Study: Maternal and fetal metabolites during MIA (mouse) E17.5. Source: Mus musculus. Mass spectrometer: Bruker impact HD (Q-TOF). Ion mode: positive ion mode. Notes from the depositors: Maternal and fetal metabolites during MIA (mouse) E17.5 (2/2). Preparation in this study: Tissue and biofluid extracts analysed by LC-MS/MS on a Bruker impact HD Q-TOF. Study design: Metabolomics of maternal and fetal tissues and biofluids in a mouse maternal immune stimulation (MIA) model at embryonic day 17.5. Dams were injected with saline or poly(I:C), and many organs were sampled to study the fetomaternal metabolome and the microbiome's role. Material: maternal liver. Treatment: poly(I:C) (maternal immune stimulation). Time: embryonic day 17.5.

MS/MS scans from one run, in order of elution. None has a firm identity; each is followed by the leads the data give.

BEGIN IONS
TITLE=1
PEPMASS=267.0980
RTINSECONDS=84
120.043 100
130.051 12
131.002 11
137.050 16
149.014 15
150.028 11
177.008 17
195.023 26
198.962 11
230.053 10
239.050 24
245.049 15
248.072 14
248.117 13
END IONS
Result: Tentative composition C12H15N2O5+. Some main peaks are unassigned, so the spectrum may be mixed.

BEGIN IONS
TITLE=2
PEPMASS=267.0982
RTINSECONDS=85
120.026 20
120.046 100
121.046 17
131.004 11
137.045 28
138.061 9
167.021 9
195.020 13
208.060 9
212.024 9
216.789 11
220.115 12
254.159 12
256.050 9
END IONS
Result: Tentatively Aminobenzoyl-glutamate, Nc1ccc(C(=O)NC(CCC(=O)O)C(=O)O)cc1 (C12H14N2O5, [M+H]+). A better scan would help confirm this. (p = 0.54).
Candidates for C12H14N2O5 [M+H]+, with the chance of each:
  Aminobenzoyl-glutamate, Nc1ccc(C(=O)NC(CCC(=O)O)C(=O)O)cc1, p=54%
  none of these, p=46%
Assigned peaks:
  120.046: C7H6NO+
  137.045: C4H9O5+
  208.060: C10H10NO4+

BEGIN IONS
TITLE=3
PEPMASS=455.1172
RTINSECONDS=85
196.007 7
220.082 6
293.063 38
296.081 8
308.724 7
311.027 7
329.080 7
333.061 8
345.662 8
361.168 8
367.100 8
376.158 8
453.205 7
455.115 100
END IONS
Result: Tentative composition C18H24NaO12+. A better scan would help confirm this.

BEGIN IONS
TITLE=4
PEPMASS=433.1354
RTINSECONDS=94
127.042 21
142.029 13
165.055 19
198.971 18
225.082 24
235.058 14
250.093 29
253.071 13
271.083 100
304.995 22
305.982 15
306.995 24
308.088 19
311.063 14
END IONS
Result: Tentative composition C18H25O12+. A better scan would help confirm this.

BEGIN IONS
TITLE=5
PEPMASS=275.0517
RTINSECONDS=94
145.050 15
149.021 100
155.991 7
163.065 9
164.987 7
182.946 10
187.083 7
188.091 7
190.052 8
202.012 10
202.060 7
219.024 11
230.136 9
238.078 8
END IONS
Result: Tentative formulas, best first: C9H11N2O8+ 0.18. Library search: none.

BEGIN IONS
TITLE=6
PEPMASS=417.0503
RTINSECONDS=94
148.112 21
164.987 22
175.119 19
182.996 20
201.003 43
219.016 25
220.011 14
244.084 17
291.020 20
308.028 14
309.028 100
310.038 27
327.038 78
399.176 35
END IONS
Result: Small ions: 148.112 C10H14N+. No confident formula. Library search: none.

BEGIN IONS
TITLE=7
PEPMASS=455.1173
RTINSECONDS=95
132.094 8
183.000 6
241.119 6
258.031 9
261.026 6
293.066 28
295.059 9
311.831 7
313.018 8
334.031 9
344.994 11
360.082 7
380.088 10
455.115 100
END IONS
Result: Tentative composition C18H24NaO12+. Another ion of the same compound would help confirm this. (p = 0.74).
Assigned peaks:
  241.119: C14H18NaO2+
  261.026: C9H9O9+
  455.115: precursor

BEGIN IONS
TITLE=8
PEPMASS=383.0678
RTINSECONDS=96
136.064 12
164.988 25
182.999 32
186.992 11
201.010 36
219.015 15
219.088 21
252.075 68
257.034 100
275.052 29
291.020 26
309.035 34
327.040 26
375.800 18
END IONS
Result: Tentatively O=C1CC(Sc2nc(-c3ccccc3)cc(C(F)(F)F)n2)C2COC1O2 (C17H13F3N2O3S, [M+H]+). A better scan would help confirm this. (p = 0.65).
Candidates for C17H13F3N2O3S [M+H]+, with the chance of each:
  O=C1CC(Sc2nc(-c3ccccc3)cc(C(F)(F)F)n2)C2COC1O2, p=65%
  none of these, p=35%
Assigned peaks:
  275.052: C15H9F2O3+
  291.020: C14H6F3N2S+

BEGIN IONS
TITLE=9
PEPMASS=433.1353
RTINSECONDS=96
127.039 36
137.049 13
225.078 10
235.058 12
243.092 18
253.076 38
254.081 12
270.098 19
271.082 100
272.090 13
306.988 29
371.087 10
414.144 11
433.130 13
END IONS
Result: Tentative composition C18H25O12+. A better scan would help confirm this.

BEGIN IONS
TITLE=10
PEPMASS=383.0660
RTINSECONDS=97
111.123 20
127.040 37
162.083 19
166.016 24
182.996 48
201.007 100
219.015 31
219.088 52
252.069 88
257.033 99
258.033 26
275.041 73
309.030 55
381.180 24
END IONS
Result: Likely O=C1CC(Sc2nc(-c3ccccc3)cc(C(F)(F)F)n2)C2COC1O2 (C17H13F3N2O3S, [M+H]+). (p = 0.71).
Candidates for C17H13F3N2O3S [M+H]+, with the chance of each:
  O=C1CC(Sc2nc(-c3ccccc3)cc(C(F)(F)F)n2)C2COC1O2, p=71%
  none of these, p=29%
Assigned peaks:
  252.069: C12H14NO3S+

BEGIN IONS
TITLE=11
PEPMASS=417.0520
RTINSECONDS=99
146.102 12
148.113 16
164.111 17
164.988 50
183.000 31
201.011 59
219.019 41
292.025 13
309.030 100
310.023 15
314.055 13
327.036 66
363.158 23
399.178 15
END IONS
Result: Small ions: 148.113 C10H14N+. No confident formula. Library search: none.

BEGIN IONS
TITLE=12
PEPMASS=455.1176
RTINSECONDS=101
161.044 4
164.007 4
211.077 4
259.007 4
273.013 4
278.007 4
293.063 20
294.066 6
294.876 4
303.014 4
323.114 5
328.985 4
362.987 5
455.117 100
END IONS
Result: Tentative composition C18H24NaO12+. Another ion of the same compound would help confirm this.

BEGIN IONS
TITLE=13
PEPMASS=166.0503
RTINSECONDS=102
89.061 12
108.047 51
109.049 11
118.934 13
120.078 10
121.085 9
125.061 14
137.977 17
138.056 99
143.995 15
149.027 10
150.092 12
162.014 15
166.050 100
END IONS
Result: Tentative composition C8H8NO3+. This spectrum alone may not be enough to confirm it.

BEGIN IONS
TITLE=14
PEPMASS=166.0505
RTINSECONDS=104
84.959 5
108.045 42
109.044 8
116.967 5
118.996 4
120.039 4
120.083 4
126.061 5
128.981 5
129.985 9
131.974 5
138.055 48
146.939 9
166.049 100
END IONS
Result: Mass differences fit CO to 138.055. Tentative formulas, best first: C8H8NO3+ 0.29. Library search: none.

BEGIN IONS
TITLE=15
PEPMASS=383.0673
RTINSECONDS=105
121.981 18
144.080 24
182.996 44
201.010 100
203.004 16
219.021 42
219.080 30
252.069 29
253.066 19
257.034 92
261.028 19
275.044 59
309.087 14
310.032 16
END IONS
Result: Tentatively O=C1CC(Sc2nc(-c3ccccc3)cc(C(F)(F)F)n2)C2COC1O2 (C17H13F3N2O3S, [M+H]+). A better scan would help confirm this. (p = 0.64).
Candidates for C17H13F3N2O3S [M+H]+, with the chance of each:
  O=C1CC(Sc2nc(-c3ccccc3)cc(C(F)(F)F)n2)C2COC1O2, p=64%
  none of these, p=36%
Assigned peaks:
  144.080: C10H10N+
  252.069: C12H14NO3S+
  309.087: C15H12F3N2O2+

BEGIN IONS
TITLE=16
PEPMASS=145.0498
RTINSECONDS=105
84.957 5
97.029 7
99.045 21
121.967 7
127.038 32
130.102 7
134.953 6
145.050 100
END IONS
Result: Ion formula C6H9O4+; adduct and structure open. A better scan would help confirm this.

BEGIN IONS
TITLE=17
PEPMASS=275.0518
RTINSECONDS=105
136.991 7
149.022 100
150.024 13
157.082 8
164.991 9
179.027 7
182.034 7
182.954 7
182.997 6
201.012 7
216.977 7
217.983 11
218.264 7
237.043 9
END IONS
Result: Tentative composition C12H12NaO6+. A better scan would help confirm this. (p = 0.70).
Assigned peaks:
  149.022: C6H6NaO3+

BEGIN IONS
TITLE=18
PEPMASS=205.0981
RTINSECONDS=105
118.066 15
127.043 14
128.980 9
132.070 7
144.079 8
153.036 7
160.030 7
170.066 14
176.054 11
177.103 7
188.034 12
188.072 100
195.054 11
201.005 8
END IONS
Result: Likely formula C11H12N2O2 ([M+H]+, ion C11H13N2O2+). (p = 0.86).
Assigned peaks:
  118.066: C8H8N+
  177.103: C10H13N2O+
  188.072: C11H10NO2+

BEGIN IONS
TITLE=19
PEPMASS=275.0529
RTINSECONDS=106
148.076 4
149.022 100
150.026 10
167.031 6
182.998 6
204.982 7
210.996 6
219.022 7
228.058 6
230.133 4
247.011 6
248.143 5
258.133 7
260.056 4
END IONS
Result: Tentative composition C12H12NaO6+. (p = 0.61).
Assigned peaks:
  149.022: C6H6NaO3+
  167.031: C6H8NaO4+

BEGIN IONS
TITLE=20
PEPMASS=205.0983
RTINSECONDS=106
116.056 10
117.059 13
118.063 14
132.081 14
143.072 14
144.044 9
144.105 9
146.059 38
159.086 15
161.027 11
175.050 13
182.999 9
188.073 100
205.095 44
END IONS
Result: Ion formula C11H13N2O2+; adduct and structure open. A better scan would help confirm this.

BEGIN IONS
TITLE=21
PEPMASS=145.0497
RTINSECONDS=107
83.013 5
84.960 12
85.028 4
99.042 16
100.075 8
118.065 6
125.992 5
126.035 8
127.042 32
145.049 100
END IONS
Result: Ion formula C6H9O4+; adduct and structure open. A better scan would help confirm this.

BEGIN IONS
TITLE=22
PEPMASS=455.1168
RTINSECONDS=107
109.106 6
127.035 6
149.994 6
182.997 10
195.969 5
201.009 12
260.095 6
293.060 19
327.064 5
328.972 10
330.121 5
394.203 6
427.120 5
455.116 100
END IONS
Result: Tentative composition C18H24NaO12+. Another ion of the same compound would help confirm this.

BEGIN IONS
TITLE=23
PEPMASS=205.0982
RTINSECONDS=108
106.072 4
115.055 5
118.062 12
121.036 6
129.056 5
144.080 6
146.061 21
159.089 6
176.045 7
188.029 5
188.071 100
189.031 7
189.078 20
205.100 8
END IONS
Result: Likely Tryptophan, NC(Cc1c[nH]c2ccccc12)C(=O)O (C11H12N2O2, [M+H]+). A better scan would help confirm this. (p = 0.71).
Candidates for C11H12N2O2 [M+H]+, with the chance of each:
  Tryptophan, NC(Cc1c[nH]c2ccccc12)C(=O)O, p=71%
  none of these, p=29%
Assigned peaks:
  115.055: C9H7+
  144.080: C10H10N+
  146.061: C9H8NO+
  188.071: C11H10NO2+
  205.100: precursor

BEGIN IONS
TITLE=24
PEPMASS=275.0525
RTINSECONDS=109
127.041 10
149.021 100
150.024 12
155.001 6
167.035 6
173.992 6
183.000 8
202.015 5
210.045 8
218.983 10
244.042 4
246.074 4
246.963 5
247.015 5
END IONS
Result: Tentative composition C12H12NaO6+. A better scan would help confirm this. (p = 0.72).
Assigned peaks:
  149.021: C6H6NaO3+
  167.035: C8H7O4+

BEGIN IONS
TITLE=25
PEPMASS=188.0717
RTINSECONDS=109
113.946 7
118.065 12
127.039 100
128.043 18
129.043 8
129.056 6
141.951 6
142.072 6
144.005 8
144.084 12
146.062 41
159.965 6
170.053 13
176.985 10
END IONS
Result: Ion formula C11H10NO2+; adduct and structure open. A better scan would help confirm this. Some main peaks are unassigned, so the spectrum may be mixed.

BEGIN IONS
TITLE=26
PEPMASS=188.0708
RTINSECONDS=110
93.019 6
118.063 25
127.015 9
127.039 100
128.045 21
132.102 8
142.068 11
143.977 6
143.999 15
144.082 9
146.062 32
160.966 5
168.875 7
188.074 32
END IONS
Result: Ion formula C11H10NO2+; adduct and structure open. A better scan would help confirm this. Some main peaks are unassigned, so the spectrum may be mixed.

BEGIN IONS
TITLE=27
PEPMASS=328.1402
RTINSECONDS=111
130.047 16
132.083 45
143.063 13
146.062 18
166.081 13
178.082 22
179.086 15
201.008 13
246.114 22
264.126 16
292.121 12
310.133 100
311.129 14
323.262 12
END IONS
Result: Mass differences fit 2 H2O to 292.121, CH2O2 + H2O to 264.126. No confident formula. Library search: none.

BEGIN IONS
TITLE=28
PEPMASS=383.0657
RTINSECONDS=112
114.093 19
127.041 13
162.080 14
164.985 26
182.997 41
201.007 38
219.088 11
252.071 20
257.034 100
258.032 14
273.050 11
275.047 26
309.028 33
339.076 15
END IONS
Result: Mass differences fit CO2 to 339.076. Tentative formulas, best first: C15H16N2O8P+ 0.16. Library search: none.

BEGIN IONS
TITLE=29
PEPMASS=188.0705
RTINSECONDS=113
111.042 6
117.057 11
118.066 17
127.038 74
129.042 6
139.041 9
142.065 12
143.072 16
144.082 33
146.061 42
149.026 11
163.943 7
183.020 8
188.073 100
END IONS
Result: Mass differences fit CH2O2 to 142.065. Small ions: 144.082 C10H10N+, 142.065 C10H8N+, 118.066 C8H8N+. No confident formula. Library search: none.
